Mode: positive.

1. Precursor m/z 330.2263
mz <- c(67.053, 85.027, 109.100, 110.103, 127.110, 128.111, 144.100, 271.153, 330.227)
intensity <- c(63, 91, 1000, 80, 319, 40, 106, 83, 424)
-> Ion C17H32NO5+, likely [M+H]+ of C17H31NO5; structure open. tR 3.8 min.
Peaks:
330.227: C17H32NO5+ (precursor)
271.153: C14H23O5+
144.100: C7H14NO2+
127.110: C8H15O+
109.100: C8H13+
85.027: C4H5O2+
67.053: C5H7+

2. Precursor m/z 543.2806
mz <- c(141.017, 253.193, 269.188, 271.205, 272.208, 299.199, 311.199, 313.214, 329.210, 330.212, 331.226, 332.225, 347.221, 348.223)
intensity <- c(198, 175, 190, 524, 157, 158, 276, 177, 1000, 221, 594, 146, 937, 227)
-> Ion C27H43O11+, likely [M+H]+ of C27H42O11; structure open. tR 3.9 min.
Peaks:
347.221: C21H31O4+
331.226: C21H31O3+
329.210: C21H29O3+
313.214: C21H29O2+
299.199: C20H27O2+
271.205: C19H27O+
269.188: C19H25O+
253.193: C19H25+
141.017: C6H5O4+
Chance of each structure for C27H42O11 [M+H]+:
0.27 Cortolone-3-glucuronide, CC12CC(OC3OC(C(=O)O)C(O)C(O)C3O)CCC1CCC1C2C(=O)CC2(C)C1CCC2(O)C(O)CO
0.10 CC12CCC(O)CC1CCC1C2C(O)CC2(C)C1CCC2(O)C(=O)COC1OC(C(=O)O)C(O)C(O)C1O
0.09 CC12CCC(OC3OC(C(=O)O)C(O)C(O)C3O)CC1CCC1C2C(=O)CC2(C)C1CCC2(O)C(O)CO
0.05 CC12CCC(O)CC1CCC1C2C(=O)CC2(C)C1CCC2(OC(=O)C(O)C(O)C(O)C(O)CO)C(=O)CO
0.49 not listed

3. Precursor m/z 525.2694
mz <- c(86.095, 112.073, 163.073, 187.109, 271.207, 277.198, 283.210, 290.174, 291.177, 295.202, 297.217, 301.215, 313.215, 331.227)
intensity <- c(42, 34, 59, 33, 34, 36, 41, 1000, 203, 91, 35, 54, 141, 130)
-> Ion formula probably C27H41O10+. This scan alone may not settle the call. tR 3.8 min.

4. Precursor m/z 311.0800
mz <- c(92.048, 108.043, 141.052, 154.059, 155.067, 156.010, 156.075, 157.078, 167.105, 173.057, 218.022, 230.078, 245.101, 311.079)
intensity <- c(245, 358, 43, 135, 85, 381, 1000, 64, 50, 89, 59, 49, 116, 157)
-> Likely Sulfadimethoxine, COc1cc(NS(=O)(=O)c2ccc(N)cc2)nc(OC)n1 (C12H14N4O4S, [M+H]+). Likely class: Benzene and substituted derivatives. tR 3.8 min.
Peaks:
311.079: C12H15N4O4S+ (precursor)
245.101: C12H13N4O2+
218.022: C6H8N3O4S+ (piece *S(=O)(=O)Nc1cc(OC)nc(OC)n1)
167.105: C10H15O2+
156.075: C6H10N3O2+ (piece *Nc1cc(OC)nc(OC)n1)
156.010: C6H6NO2S+ (piece *S(=O)(=O)c1ccc(N)cc1)
154.059: C6H8N3O2+ (piece *Nc1cc(OC)nc(OC)n1)
141.052: C7H9O3+
108.043: C6H6NO+
92.048: C6H6N+ (piece *c1ccc(N)cc1)
Chance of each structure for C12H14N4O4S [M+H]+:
0.79 Sulfadimethoxine, COc1cc(NS(=O)(=O)c2ccc(N)cc2)nc(OC)n1
0.09 sulphamoprine, COc1cc(OC)nc(NS(=O)(=O)c2ccc(N)cc2)n1
0.05 Sulfadoxine, COc1ncnc(NS(=O)(=O)c2ccc(N)cc2)c1OC
0.07 not listed

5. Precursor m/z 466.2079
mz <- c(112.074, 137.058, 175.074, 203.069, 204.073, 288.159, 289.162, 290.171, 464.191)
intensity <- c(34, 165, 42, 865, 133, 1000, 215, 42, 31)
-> Ion C23H32NO9+, likely [M+H]+ of C23H31NO9; structure open. This scan alone may not settle the call. tR 4.0 min.
Peaks:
290.171: C17H24NO3+
288.159: C17H22NO3+
203.069: C12H11O3+
175.074: C11H11O2+
137.058: C8H9O2+
Chance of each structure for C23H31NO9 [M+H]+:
0.15 COc1cc(CCC=CC(=O)N2CCCCC2)ccc1OC1OC(C(=O)O)C(O)C(O)C1O (in silico)
0.85 not listed

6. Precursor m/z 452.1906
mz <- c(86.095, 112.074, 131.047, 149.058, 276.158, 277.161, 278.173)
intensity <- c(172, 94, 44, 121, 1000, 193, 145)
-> Ion C22H30NO9+, likely [M+H]+ of C22H29NO9; structure open. Likely class: Organooxygen compounds. tR 3.8 min.
Peaks:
278.173: C16H24NO3+
276.158: C16H22NO3+
149.058: C9H9O2+
131.047: C9H7O+
112.074: C6H10NO+
86.095: C5H12N+

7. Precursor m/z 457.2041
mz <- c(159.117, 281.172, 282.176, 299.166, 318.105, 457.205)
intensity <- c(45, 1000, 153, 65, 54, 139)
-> Ion formula probably C20H34NaO10+. This scan alone may not settle the call. tR 4.0 min.
Peaks:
457.205: C20H34NaO10+ (precursor)
299.166: C12H27O8+
159.117: C12H15+

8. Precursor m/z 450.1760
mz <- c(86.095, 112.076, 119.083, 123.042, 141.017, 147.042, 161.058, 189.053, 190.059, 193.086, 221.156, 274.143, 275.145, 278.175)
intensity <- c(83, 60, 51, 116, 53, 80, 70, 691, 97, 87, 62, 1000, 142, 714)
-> Ion C22H28NO9+, likely [M+H]+ of C22H27NO9; structure open. This scan alone may not settle the call. tR 3.9 min.
Peaks:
278.175: C16H24NO3+
274.143: C16H20NO3+
189.053: C11H9O3+
161.058: C10H9O2+
147.042: C9H7O2+
141.017: C6H5O4+
123.042: C7H7O2+
119.083: C9H11+
112.076: C6H10NO+
86.095: C5H12N+
Chance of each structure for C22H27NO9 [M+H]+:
0.16 O=C(O)C1OC(Oc2cc(C=CC=CC(=O)N3CCCCC3)ccc2O)C(O)C(O)C1O
0.06 O=C(O)C1OC(Oc2ccc(C=CC=CC(=O)N3CCCCC3)cc2O)C(O)C(O)C1O (in silico)
0.78 not listed

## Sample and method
Organism or sample type: Homo sapiens
MS platform: maXis
Treatment: shipping simulation
Material: urine
Title: Urine Storage Study 5.16.22
Keywords: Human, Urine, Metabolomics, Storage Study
